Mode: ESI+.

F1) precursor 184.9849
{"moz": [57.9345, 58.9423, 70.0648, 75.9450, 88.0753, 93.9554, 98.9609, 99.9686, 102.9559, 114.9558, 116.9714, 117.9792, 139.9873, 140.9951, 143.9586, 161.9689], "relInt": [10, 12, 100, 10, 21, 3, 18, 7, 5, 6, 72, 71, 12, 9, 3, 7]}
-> Reads as inorganic or metal-containing ion. The spectrum may be mixed. It comes off at 462 s. Collision energy 35.

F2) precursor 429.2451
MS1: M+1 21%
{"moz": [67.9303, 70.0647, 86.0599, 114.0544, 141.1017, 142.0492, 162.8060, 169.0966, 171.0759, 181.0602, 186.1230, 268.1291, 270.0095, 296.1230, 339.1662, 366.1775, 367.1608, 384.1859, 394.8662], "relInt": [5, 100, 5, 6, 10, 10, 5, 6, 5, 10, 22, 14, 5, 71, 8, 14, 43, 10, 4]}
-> No confident formula. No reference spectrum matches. It comes off at 463 s. Collision energy 35.

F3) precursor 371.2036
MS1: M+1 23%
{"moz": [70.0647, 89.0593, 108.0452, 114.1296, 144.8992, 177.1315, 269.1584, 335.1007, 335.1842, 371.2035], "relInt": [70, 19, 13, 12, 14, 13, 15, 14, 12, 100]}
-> No confident formula. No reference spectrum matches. It comes off at 463 s. Collision energy 35.

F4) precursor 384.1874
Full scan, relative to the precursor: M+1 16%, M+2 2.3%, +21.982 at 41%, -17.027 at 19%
{"moz": [70.0647, 114.0543, 141.1016, 142.0492, 169.0962, 171.0756, 181.0598, 186.1228, 199.0704, 268.1281, 296.1229, 366.1762, 367.1608], "relInt": [100, 10, 8, 10, 4, 6, 9, 12, 7, 11, 44, 6, 6], "assignment": ["C4H8N+", "C5H8NO2+", "C7H13N2O+", "C6H8NO3+", "", "C7H11N2O3+", "C8H9N2O3+", "C8H16N3O2+", "C8H11N2O4+", "C12H18N3O4+", "C13H18N3O5+", "C16H24N5O5+", ""]}
-> Likely formula C16H25N5O6 ([M+H]+, ion C16H26N5O6+). It comes off at 463 s. Collision energy 35.
Possible structures for C16H25N5O6 [M+H]+ (probability): CC(NC(=O)C1CCCN1C(=O)CNC(=O)C1CC(O)CN1C=O)C(N)=O (in silico) 0.19 | not listed 0.81

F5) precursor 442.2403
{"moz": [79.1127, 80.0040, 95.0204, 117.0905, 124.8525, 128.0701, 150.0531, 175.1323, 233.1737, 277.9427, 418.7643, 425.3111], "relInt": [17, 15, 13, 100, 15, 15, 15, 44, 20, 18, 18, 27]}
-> No confident formula. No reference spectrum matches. The spectrum may be mixed. It comes off at 463 s. Collision energy 35.

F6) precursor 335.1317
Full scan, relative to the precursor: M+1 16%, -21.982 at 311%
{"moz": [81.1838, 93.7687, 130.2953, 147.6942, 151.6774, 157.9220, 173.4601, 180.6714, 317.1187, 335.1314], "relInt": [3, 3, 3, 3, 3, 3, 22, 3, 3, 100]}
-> The ion is C13H20N4NaO5+. This scan alone may not settle the call. It comes off at 464 s. Collision energy 35.

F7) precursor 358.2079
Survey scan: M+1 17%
{"moz": [70.0648, 86.0597, 103.0173, 114.0543, 115.0861, 142.0496, 181.0600, 185.0561, 199.0706, 292.1821, 295.1396, 296.1230, 313.1499], "relInt": [100, 10, 6, 12, 95, 17, 11, 6, 9, 6, 25, 6, 28], "assignment": ["C4H8N+", "C4H8NO+", "", "C5H8NO2+", "C5H11N2O+", "C6H8NO3+", "C8H9N2O3+", "", "C8H11N2O4+", "", "", "", "C13H21N4O5+"]}
-> Best ion formula, uncertain: C15H28N5O5+. This scan alone may not settle the call. It comes off at 464 s. Collision energy 35.

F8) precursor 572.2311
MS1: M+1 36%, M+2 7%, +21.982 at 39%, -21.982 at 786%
{"moz": [89.0591, 89.0823, 96.0751, 113.0458, 128.0309, 133.0851, 145.0583, 161.0958, 177.1110, 219.1103, 308.9843, 334.1355, 352.1470, 357.0122, 439.1941, 456.2245, 469.2036, 497.1994, 515.2095, 542.2198, 554.2199, 572.2305], "relInt": [7, 1, 1, 1, 1, 4, 1, 1, 2, 2, 1, 2, 5, 1, 2, 1, 8, 2, 8, 2, 3, 100], "assignment": ["C4H9O2+", "", "", "", "C3H7NNaO3+", "C6H13O3+", "C3H10N2NaO3+", "C11H13O+", "", "", "", "C14H21N3NaO5+", "C14H23N3NaO6+", "", "", "", "C22H30N4NaO6+", "", "", "C24H33N5NaO8+", "C25H33N5NaO8+", "C25H35N5NaO9+ (precursor)"]}
-> Likely formula C25H35N5O9 ([M+Na]+, ion C25H35N5NaO9+). Likely class: Polypeptides. It comes off at 464 s. Collision energy 35.

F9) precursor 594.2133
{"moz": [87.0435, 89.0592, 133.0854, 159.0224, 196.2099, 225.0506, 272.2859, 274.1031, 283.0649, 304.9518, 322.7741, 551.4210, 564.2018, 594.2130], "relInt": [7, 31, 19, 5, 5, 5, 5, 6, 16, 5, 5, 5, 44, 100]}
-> Losses from the precursor: CH2O to 564.2018. Candidate ion formulas, none certain: C26H37NNaO13+, score 0.78. If right, neutral C26H37NO13, [M+Na]+. Assuming C26H37NNaO13+: main product ions: 564.2018 C25H35NNaO12+, 283.0649 C9H15O10+, 274.1031 C13H17NNaO4+, 225.0506 C12H10NaO3+, 133.0854 C6H13O3+, 89.0592 C4H9O2+, 87.0435 C4H7O2+. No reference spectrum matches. The spectrum may be mixed. It comes off at 465 s. Collision energy 35.

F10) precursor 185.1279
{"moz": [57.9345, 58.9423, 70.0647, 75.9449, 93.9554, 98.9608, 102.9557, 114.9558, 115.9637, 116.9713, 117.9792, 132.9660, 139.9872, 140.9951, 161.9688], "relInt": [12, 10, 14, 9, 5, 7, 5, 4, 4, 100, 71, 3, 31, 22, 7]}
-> Likely formula C9H16N2O2 ([M+H]+, ion C9H17N2O2+). Some main peaks are unassigned, so the spectrum may be mixed. The spectrum may be mixed. It comes off at 465 s. Collision energy 35.

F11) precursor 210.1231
{"moz": [70.0647, 113.0705, 153.0716, 174.0085, 210.1230], "relInt": [51, 19, 7, 8, 100], "assignment": ["C4H8N+", "C5H9N2O+", "", "", "C10H16N3O2+ (precursor)"]}
-> Likely formula C10H15N3O2 ([M+H]+, ion C10H16N3O2+). Likely class: Carboxylic acids and derivatives. It comes off at 466 s. Collision energy 35.

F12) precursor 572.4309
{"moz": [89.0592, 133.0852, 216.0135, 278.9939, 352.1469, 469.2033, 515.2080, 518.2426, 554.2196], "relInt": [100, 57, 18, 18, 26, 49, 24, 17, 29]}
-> No confident formula. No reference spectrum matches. The spectrum may be mixed. It comes off at 467 s. Collision energy 35.

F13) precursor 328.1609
{"moz": [63.9322, 70.0647, 75.0255, 89.0591, 93.0361, 98.9837, 107.0892, 110.9234, 133.0850, 142.9067, 148.8197, 183.0758, 226.1182, 283.1743], "relInt": [14, 100, 22, 25, 33, 32, 14, 13, 23, 13, 14, 24, 15, 18], "assignment": ["", "C4H8N+", "", "C4H9O2+", "", "", "", "", "C6H13O3+", "", "", "C8H11N2O3+", "C10H16N3O3+", ""]}
-> Best ion formula, uncertain: C13H22N5O5+. The spectrum may be mixed. It comes off at 467 s. Collision energy 35.

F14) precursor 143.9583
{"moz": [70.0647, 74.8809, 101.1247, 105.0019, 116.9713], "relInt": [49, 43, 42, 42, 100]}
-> Reads as inorganic or metal-containing ion. This scan alone may not settle the call. It comes off at 467 s. Collision energy 35.

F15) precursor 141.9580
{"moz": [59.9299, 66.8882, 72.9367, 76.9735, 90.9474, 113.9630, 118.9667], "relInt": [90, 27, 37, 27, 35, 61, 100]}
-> Reads as inorganic or metal-containing ion. It comes off at 468 s. Collision energy 35.

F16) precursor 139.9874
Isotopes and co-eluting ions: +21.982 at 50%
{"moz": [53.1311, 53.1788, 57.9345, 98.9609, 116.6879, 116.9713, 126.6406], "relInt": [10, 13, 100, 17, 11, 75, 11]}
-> Reads as inorganic or metal-containing ion. It comes off at 469 s. Collision energy 35.

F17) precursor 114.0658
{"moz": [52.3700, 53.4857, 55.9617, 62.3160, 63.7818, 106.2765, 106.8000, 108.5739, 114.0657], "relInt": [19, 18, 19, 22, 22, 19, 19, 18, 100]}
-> The ion is C4H8N3O+. This scan alone may not settle the call. The spectrum may be mixed. It comes off at 469 s. Collision energy 35.

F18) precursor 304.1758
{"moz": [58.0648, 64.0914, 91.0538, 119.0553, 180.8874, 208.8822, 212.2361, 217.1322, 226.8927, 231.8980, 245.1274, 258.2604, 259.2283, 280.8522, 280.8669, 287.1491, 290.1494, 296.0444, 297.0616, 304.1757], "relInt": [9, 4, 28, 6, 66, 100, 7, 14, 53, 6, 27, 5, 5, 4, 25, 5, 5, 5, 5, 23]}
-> Best ion formula, uncertain: C14H26NO6+. The call may need more than this one scan. Some main peaks are unassigned, so the spectrum may be mixed. The spectrum may be mixed. It comes off at 469 s. Collision energy 35.

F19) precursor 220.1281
{"moz": [65.9153, 73.9350, 86.0596, 87.0436, 93.8796, 153.0626, 220.1284], "relInt": [11, 12, 43, 100, 12, 11, 73], "assignment": ["", "", "C4H8NO+", "C4H7O2+", "", "", "C8H18N3O4+ (precursor)"]}
-> Likely formula C8H17N3O4 ([M+H]+, ion C8H18N3O4+). This scan alone may not settle the call. It comes off at 469 s. Collision energy 35.
Possible structures for C8H17N3O4 [M+H]+ (probability): NC(N)=NCCCC(=O)OCC(O)CO (in silico) 0.17 | NC(N)=NCCCC(=O)OC(CO)CO (in silico) 0.04 | not listed 0.79

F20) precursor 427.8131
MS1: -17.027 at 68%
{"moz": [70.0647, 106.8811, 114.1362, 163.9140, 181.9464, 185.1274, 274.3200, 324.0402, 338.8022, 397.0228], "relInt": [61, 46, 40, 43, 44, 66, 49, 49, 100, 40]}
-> Reads as inorganic or metal-containing ion. This scan alone may not settle the call. It comes off at 470 s. Collision energy 35.

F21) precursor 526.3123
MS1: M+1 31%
{"moz": [88.0389, 89.0593, 90.8762, 132.1231, 156.8080, 179.8685, 222.8027, 242.9256, 246.1614, 263.8810, 327.2006, 341.3045, 399.2033, 421.2711], "relInt": [29, 29, 13, 12, 11, 11, 11, 12, 12, 12, 25, 100, 13, 19], "assignment": ["C3H6NO2+", "C4H9O2+", "", "", "", "", "", "", "", "", "", "C21H41O3+", "", ""]}
-> A weak lead: LPS 18:0, C24H48NO9P, [M+H]+. It comes off at 470 s. Collision energy 35.

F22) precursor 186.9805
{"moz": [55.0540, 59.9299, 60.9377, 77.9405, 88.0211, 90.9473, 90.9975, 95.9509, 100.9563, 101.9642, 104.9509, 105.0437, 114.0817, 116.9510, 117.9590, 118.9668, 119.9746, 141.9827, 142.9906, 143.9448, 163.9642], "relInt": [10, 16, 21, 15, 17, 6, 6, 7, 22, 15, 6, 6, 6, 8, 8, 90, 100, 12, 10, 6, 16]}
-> Reads as inorganic or metal-containing ion. It comes off at 471 s. Collision energy 35.

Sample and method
Organism: Homo sapiens
MS platform: Obitrap ID-X Tribrid
Decomposition stage: Fresh
Clinical group: deceased body donor
Material: tibial bone
Method: HILIC, positive ESI, metabolomics
Time: 2-10 days (fresh, pre-placement)
Title: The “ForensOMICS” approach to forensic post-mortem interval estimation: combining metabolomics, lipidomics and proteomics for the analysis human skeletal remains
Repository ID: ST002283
